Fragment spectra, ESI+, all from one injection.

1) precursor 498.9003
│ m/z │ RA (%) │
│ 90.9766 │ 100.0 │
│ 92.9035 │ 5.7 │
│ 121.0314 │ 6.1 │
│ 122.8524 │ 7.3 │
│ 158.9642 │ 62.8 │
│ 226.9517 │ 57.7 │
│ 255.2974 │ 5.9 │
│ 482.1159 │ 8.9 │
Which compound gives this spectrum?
Likely salt cluster ion: C7H3O10F6Na6+. tR 726 s.

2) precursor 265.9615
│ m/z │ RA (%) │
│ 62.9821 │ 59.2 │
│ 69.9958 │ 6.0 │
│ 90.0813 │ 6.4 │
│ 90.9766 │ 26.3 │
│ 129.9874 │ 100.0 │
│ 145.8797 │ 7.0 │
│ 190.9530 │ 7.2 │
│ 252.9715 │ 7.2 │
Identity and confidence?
Reads as inorganic or metal-containing ion. tR 730 s.

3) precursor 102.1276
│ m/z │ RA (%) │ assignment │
│ 58.0655 │ 4.2 │ C3H8N+ (C3H8 lost) │
│ 59.0608 │ 17.3 │  │
│ 60.0448 │ 1.1 │  │
│ 60.0641 │ 0.8 │  │
│ 72.0811 │ 2.0 │ C4H10N+ (C2H6 lost) │
│ 74.0966 │ 13.4 │ C4H12N+ (C2H4 lost) │
│ 102.1277 │ 100.0 │ precursor │
What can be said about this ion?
The ion is C6H16N+. Class: Organonitrogen compounds. tR 735 s.

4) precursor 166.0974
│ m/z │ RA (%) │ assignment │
│ 62.0799 │ 3.4 │  │
│ 71.9188 │ 3.9 │  │
│ 83.0605 │ 38.8 │ C4H7N2+ (C4H5NO lost) │
│ 124.0870 │ 100.0 │ C6H10N3+ (C2H2O lost) │
│ 125.0822 │ 50.6 │  │
│ 131.9147 │ 4.4 │  │
│ 148.0871 │ 21.8 │ C8H10N3+ (H2O lost) │
│ 149.0817 │ 5.6 │  │
│ 166.0969 │ 50.4 │ precursor │
Which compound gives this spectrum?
Likely formula C8H11N3O ([M+H]+, ion C8H12N3O+). tR 735 s.
Chance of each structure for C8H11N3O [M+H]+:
- N-(2,5-dimethylpyrimidin-4-yl)acetamide, CC(=O)Nc1nc(C)ncc1C (in silico) 9%
- CC(=O)Nc1cnc(C)nc1C (in silico) 4%
- CC(=O)Nc1nc(C)cnc1C (in silico) 4%
- other 83%

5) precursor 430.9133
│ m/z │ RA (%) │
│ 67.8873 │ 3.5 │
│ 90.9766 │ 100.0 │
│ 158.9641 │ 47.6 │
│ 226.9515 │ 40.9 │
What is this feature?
Likely salt cluster ion: C6H6O12Na7+. tR 737 s.

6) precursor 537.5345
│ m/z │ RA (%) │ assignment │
│ 90.9767 │ 3.1 │  │
│ 91.9297 │ 3.3 │  │
│ 129.9876 │ 4.6 │  │
│ 240.0921 │ 2.8 │  │
│ 281.2961 │ 22.5 │ C18H37N2+ │
│ 282.2784 │ 100.0 │ C18H36NO+ │
│ 282.3080 │ 4.2 │  │
│ 283.2824 │ 4.5 │  │
│ 299.3059 │ 19.0 │ C18H39N2O+ │
│ 333.1413 │ 3.0 │  │
│ 368.0823 │ 2.6 │  │
Which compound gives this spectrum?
Tentatively N-[2-(hexadecanoylamino)ethyl]hexadecanamide, CCCCCCCCCCCCCCCC(=O)NCCNC(=O)CCCCCCCCCCCCCCC or a related isomer (C34H68N2O2, [M+H]+). Class: Fatty Acyls. tR 739 s.
Chance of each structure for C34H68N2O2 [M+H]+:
- N-[2-(hexadecanoylamino)ethyl]hexadecanamide, CCCCCCCCCCCCCCCC(=O)NCCNC(=O)CCCCCCCCCCCCCCC 67%
- other 33%

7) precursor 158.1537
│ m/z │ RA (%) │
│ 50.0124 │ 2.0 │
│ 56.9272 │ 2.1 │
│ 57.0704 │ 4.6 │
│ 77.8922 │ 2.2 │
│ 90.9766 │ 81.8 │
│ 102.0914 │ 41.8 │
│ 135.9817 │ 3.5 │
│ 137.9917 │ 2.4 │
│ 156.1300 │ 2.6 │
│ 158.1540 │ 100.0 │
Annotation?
Likely formula C9H19NO ([M+H]+, ion C9H20NO+). tR 743 s.

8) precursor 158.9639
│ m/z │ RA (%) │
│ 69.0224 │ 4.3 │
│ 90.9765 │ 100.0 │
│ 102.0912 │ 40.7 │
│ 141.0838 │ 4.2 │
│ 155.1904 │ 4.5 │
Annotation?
Reads as inorganic or metal-containing ion. This scan alone may not settle the call. tR 746 s.

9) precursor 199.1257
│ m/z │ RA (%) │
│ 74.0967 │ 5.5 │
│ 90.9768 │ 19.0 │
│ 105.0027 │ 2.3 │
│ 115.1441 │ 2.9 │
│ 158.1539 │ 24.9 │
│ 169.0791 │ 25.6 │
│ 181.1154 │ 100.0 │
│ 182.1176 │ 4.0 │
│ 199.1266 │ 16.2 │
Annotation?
Mass differences fit H2O to 181.1154. Formula: undetermined. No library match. tR 749 s.

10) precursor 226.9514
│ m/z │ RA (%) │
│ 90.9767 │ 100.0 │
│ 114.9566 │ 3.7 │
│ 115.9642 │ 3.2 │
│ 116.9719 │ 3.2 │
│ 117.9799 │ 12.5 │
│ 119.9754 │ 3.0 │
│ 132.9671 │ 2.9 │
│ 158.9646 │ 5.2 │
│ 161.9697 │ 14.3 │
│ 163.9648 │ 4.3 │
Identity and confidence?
Reads as inorganic or metal-containing ion. tR 753 s.

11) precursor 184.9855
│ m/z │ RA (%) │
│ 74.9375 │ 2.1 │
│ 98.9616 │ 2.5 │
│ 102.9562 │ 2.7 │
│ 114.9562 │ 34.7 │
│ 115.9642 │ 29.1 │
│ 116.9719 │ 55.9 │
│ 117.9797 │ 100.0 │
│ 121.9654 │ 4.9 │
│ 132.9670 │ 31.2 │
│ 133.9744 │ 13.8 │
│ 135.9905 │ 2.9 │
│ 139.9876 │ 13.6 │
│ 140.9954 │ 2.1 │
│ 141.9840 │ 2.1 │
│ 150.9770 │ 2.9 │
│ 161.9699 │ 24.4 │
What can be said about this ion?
Reads as inorganic or metal-containing ion. tR 756 s.

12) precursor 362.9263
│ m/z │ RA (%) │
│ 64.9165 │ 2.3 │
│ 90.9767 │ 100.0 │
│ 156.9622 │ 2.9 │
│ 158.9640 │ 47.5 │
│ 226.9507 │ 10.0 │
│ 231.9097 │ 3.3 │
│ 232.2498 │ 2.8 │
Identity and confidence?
Likely salt cluster ion: C5H5O10Na6+. tR 763 s.

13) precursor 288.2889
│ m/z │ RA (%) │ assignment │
│ 73.9841 │ 3.8 │  │
│ 88.0758 │ 9.6 │ C4H10NO+ │
│ 106.0863 │ 19.8 │ C4H12NO2+ │
│ 107.8487 │ 3.6 │  │
│ 211.2007 │ 3.9 │  │
│ 288.2892 │ 100.0 │ precursor │
Best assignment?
The ion is C17H38NO2+. tR 764 s.
Chance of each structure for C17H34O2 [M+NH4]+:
- Methyl hexadecanoate, CCCCCCCCCCCCCCCC(=O)OC 30%
- FA 17:0, CCCCCCCCCCCCCCCCC(=O)O 14%
- other 56%

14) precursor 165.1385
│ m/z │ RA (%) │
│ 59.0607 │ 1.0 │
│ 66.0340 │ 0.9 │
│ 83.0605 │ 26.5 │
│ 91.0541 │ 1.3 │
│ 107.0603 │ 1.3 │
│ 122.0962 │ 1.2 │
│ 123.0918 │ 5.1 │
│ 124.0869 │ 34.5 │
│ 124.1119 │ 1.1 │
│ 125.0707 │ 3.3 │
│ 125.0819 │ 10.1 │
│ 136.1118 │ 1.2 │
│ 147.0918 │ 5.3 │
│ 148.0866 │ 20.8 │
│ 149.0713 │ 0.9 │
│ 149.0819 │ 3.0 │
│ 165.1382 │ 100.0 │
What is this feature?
Ion formula probably C10H17N2+. The call may need more than this one scan. tR 764 s.

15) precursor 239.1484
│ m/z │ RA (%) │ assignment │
│ 89.0598 │ 100.0 │ C4H9O2+ │
│ 102.1276 │ 21.1 │  │
│ 133.0860 │ 33.5 │ C6H13O3+ │
│ 167.0687 │ 4.1 │  │
│ 177.1130 │ 7.1 │ C8H17O4+ (C2H6O2 lost) │
Which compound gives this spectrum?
[M+H]+ of C10H22O6; best candidate, uncertain: pentaethylene glycol, OCCOCCOCCOCCOCCO. tR 765 s.
Chance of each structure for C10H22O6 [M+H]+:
- pentaethylene glycol, OCCOCCOCCOCCOCCO 68%
- COCC(O)COCCOCCOCCO 3%
- other 29%

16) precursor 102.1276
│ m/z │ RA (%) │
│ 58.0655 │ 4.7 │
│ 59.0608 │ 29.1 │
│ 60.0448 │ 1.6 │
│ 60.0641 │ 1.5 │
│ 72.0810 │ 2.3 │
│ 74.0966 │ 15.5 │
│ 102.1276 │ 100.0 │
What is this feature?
The ion is C6H16N+. tR 766 s.

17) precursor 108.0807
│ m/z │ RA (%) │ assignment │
│ 68.0497 │ 2.7 │ C4H6N+ (C3H4 lost) │
│ 69.0450 │ 1.8 │  │
│ 80.0496 │ 11.7 │ C5H6N+ (C2H4 lost) │
│ 108.0808 │ 100.0 │ precursor │
Best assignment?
Likely formula C7H9N ([M+H]+, ion C7H10N+). tR 766 s.
Chance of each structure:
- 3-ethylpyridine, CCc1cccnc1 as [M+H]+ 10%
- 1-ethylpyridin-1-ium, CC[n+]1ccccc1 as [M]+ 5%
- other 85%

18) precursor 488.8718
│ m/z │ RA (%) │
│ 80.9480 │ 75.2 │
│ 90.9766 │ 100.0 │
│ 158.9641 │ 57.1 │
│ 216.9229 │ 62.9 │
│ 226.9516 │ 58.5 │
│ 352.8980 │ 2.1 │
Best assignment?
Reads as inorganic or metal-containing ion. tR 767 s.

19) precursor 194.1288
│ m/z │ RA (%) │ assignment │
│ 58.0657 │ 18.3 │ C3H8N+ │
│ 59.0608 │ 17.2 │ C2H7N2+ │
│ 70.0654 │ 15.6 │ C4H8N+ │
│ 109.0760 │ 13.1 │ C6H9N2+ (C4H7NO lost) │
│ 111.0917 │ 36.0 │ C6H11N2+ (C4H5NO lost) │
│ 123.0528 │ 10.7 │  │
│ 124.0869 │ 18.9 │ C6H10N3+ (C4H6O lost) │
│ 134.0707 │ 11.7 │ C7H8N3+ (C3H8O lost) │
│ 135.0441 │ 58.3 │  │
│ 135.0914 │ 52.6 │ C8H11N2+ (C2H5NO lost) │
│ 136.0867 │ 43.0 │ C7H10N3+ (C3H6O lost) │
│ 151.0980 │ 10.7 │  │
│ 152.0817 │ 25.5 │ C7H10N3O+ (C3H6 lost) │
│ 152.0935 │ 10.8 │ C8H12N2O+• │
│ 152.1181 │ 40.0 │ C8H14N3+ (C2H2O lost) │
│ 153.1020 │ 14.5 │ C8H13N2O+ (C2H3N lost) │
│ 153.1135 │ 17.0 │  │
│ 153.1387 │ 25.2 │  │
│ 176.0820 │ 19.6 │  │
│ 176.1178 │ 18.4 │ C10H14N3+ (H2O lost) │
│ 177.1017 │ 14.2 │ C10H13N2O+ (NH3 lost) │
│ 194.1292 │ 100.0 │ precursor │
Which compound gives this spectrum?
Likely formula C10H15N3O ([M+H]+, ion C10H16N3O+). tR 767 s.

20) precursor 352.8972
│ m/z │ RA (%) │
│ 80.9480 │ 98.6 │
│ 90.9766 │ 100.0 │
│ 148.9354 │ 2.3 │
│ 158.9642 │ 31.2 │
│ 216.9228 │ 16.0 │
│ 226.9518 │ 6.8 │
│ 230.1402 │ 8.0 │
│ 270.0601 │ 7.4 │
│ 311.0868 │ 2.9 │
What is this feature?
Reads as inorganic or metal-containing ion. tR 767 s.

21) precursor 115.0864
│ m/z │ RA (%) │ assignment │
│ 56.0499 │ 30.2 │ C3H6N+ (C2H5NO lost) │
│ 57.0340 │ 2.8 │  │
│ 58.0656 │ 2.0 │  │
│ 59.0608 │ 43.0 │ C2H7N2+ (C3H4O lost) │
│ 60.0448 │ 3.3 │  │
│ 70.0654 │ 10.4 │ C4H8N+ (CH3NO lost) │
│ 72.0811 │ 2.3 │  │
│ 73.0763 │ 100.0 │ C3H9N2+ (C2H2O lost) │
│ 74.0602 │ 11.9 │ C3H8NO+ (C2H3N lost) │
│ 74.0966 │ 4.9 │  │
│ 115.0866 │ 11.4 │ precursor │
Best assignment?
Likely formula C5H10N2O ([M+H]+, ion C5H11N2O+). tR 768 s.
Chance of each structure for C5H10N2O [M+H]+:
- N-(1-aminopropylidene)acetamide, CCC(N)=NC(C)=O 12%
- N-ethanimidoyl-N-methylacetamide, CC(=N)N(C)C(C)=O 5%
- other 83%

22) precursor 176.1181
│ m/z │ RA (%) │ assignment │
│ 93.0448 │ 1.2 │ C5H5N2+ (C5H9N lost) │
│ 94.0651 │ 1.5 │ C6H8N+ (C4H6N2 lost) │
│ 95.0604 │ 2.9 │ C5H7N2+ (C5H7N lost) │
│ 107.0603 │ 1.6 │ C6H7N2+ (C4H7N lost) │
│ 118.0861 │ 9.4 │  │
│ 119.0604 │ 1.6 │ C7H7N2+ (C3H7N lost) │
│ 133.0759 │ 2.0 │ C8H9N2+ (C2H5N lost) │
│ 134.0711 │ 4.1 │ C7H8N3+ (C3H6 lost) │
│ 135.0664 │ 2.5 │  │
│ 135.0915 │ 5.2 │ C8H11N2+ (C2H3N lost) │
│ 136.0868 │ 5.6 │ C7H10N3+ (C3H4 lost) │
│ 137.0946 │ 1.3 │  │
│ 148.0867 │ 4.9 │ C8H10N3+ (C2H4 lost) │
│ 148.1120 │ 1.4 │  │
│ 149.1072 │ 1.5 │ C9H13N2+ (HCN lost) │
│ 154.0973 │ 2.0 │  │
│ 158.0713 │ 2.2 │  │
│ 159.0658 │ 2.6 │  │
│ 159.0913 │ 3.5 │ C10H11N2+ (NH3 lost) │
│ 160.0867 │ 2.2 │ C9H10N3+ (CH4 lost) │
│ 161.0943 │ 2.1 │ C9H11N3+• │
│ 176.1183 │ 100.0 │ precursor │
Annotation?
The ion is C10H14N3+. This scan alone may not settle the call. tR 768 s.

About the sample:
Mass spectrometer: Q Exactive
Run type: blank
Method: Luna 1.6 um C18 Polar
Dataset: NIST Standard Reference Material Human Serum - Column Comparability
Keywords: GNPS, NIST, Serum, Chromatography
